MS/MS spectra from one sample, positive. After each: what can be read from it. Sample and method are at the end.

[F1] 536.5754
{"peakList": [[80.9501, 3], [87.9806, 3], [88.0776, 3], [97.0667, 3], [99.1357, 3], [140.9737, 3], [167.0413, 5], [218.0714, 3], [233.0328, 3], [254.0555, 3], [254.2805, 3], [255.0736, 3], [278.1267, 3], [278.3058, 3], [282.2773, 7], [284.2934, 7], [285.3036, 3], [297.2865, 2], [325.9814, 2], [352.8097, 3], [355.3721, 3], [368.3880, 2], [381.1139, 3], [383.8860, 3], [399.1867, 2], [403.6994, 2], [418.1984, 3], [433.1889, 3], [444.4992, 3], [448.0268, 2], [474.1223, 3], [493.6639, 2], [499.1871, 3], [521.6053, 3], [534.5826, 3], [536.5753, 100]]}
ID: Ion formula probably C36H74NO+. Elutes at 11.2 min.

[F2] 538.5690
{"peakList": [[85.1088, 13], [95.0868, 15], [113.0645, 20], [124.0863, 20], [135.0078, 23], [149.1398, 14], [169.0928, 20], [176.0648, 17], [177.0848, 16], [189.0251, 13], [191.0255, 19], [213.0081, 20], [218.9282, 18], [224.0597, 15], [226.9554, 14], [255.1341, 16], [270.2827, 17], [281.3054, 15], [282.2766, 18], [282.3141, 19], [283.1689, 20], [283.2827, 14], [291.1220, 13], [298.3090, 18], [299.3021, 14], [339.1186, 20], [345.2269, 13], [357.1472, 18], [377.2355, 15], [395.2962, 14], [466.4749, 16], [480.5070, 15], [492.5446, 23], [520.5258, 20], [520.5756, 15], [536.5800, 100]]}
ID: Small ions: 149.1398 C5H17N4O+, 124.0863 C6H10N3+. Elutes at 11.8 min.

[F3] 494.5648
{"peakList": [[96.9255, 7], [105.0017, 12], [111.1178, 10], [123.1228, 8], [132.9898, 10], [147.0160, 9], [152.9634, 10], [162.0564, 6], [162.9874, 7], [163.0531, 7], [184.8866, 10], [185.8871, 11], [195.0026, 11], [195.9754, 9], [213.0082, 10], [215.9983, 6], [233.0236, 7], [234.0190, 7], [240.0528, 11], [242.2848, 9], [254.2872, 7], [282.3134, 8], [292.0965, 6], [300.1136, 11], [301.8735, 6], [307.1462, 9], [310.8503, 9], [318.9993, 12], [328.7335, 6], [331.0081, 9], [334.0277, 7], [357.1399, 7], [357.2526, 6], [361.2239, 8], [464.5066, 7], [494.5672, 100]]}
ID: Ion formula probably C34H72N+. Elutes at 12.2 min.

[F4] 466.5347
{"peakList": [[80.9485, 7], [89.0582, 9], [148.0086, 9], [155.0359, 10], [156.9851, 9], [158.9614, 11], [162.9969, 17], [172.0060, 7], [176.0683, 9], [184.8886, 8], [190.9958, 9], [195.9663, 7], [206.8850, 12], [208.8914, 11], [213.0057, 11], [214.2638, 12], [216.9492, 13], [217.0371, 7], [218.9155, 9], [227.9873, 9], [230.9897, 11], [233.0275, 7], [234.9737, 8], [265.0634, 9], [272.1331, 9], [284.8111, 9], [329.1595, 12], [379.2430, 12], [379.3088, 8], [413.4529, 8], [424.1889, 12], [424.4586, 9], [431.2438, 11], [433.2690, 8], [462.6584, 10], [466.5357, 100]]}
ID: Ion formula probably C32H68N+. This scan alone may not settle the call. Much of the strong signal is not assigned to this ion. Elutes at 12.3 min.

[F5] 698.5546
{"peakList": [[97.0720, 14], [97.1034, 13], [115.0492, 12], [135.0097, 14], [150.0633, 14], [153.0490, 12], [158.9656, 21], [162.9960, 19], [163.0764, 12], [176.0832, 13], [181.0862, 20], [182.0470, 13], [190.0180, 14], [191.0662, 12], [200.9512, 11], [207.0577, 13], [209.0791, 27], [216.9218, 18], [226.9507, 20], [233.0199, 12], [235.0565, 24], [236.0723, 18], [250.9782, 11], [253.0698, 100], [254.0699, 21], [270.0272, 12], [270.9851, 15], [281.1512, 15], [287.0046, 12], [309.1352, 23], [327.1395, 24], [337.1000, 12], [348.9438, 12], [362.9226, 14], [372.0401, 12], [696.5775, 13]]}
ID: Ion formula probably C40H76NO8+. This scan alone may not settle the call. Much of the strong signal is not assigned to this ion. Elutes at 12.4 min.

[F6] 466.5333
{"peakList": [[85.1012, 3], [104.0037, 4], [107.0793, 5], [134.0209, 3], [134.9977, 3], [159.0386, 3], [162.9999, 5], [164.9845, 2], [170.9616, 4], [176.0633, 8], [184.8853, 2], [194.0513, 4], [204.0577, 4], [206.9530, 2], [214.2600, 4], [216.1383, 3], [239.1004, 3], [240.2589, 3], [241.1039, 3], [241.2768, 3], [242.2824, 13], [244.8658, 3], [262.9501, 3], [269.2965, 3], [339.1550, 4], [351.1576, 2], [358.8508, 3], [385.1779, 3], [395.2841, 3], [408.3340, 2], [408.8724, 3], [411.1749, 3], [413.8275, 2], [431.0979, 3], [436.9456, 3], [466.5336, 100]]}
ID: Ion formula probably C32H68N+. Elutes at 12.5 min.

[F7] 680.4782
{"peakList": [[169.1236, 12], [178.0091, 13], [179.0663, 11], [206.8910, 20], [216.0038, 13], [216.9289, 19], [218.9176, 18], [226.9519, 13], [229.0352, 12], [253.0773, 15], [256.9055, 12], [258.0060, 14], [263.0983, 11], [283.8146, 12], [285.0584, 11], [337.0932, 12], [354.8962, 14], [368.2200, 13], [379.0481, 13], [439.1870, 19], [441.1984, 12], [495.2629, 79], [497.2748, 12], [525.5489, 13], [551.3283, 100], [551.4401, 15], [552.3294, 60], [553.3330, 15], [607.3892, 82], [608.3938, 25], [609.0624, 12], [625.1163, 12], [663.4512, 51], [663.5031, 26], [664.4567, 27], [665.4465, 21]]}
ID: Losses from the precursor: NH3 to 663.4512. Fragments: 607.3892 C38H56O4P+, 551.3283 C34H48O4P+, 495.2629 C30H40O4P+. [M+NH4]+ of C42H63O4P; a weak lead is Tris(2,4-di-tert-butylphenyl)phosphate, CC(C)(C)c1ccc(OP(=O)(Oc2ccc(C(C)(C)C)cc2C(C)(C)C)Oc2ccc(C(C)(C)C)cc2C(C)(C)C)c(C(C)(C)C)c1 or something close to it. Elutes at 12.5 min.

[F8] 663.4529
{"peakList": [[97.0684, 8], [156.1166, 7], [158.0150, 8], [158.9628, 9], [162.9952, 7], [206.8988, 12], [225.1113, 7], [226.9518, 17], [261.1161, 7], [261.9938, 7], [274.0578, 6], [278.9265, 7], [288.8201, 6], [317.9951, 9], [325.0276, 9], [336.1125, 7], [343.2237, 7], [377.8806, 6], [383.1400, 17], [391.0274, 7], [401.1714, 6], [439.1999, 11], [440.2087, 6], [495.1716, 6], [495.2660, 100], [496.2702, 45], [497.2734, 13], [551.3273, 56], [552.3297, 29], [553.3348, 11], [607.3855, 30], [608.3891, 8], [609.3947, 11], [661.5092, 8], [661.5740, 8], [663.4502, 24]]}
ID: Fragment formulas: 551.3273 C34H48O4P+, 495.2660 C30H40O4P+, 383.1400 C22H24O4P+. [M+H]+ of C42H63O4P, probably Tris(2,4-di-tert-butylphenyl)phosphate, CC(C)(C)c1ccc(OP(=O)(Oc2ccc(C(C)(C)C)cc2C(C)(C)C)Oc2ccc(C(C)(C)C)cc2C(C)(C)C)c(C(C)(C)C)c1. Likely class: Organic phosphoric acids and derivatives. Elutes at 12.6 min.
Possible structures for C42H63O4P [M+H]+ (probability): Tris(2,4-di-tert-butylphenyl)phosphate, CC(C)(C)c1ccc(OP(=O)(Oc2ccc(C(C)(C)C)cc2C(C)(C)C)Oc2ccc(C(C)(C)C)cc2C(C)(C)C)c(C(C)(C)C)c1, p=0.78 | not listed, p=0.22

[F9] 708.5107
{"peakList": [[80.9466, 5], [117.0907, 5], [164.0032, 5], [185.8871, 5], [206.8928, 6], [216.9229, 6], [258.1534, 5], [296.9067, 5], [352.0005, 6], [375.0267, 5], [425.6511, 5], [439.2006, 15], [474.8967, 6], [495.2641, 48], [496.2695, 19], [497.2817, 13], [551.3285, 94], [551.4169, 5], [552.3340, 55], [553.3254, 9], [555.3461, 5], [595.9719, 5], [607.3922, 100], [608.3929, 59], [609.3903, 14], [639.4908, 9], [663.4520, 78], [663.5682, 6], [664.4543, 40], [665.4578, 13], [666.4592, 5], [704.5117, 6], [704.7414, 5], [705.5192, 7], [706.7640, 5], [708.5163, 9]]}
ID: Losses from the precursor: C2H7N to 663.4520. Tentative formulas, best first: C37H76NO7P2+ 0.10. Elutes at 12.6 min.

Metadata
Source: Homo sapiens
Instrument: maXis
Preparation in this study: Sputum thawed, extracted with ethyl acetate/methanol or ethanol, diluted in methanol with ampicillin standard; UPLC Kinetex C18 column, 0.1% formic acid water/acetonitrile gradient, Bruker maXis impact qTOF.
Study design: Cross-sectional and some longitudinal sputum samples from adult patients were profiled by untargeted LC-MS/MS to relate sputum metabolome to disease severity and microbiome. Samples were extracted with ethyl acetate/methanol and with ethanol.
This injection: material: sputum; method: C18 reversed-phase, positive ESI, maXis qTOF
Dataset: Cross Sectional CF Sputum Samples
Keywords: cystic fibrosis, sputum
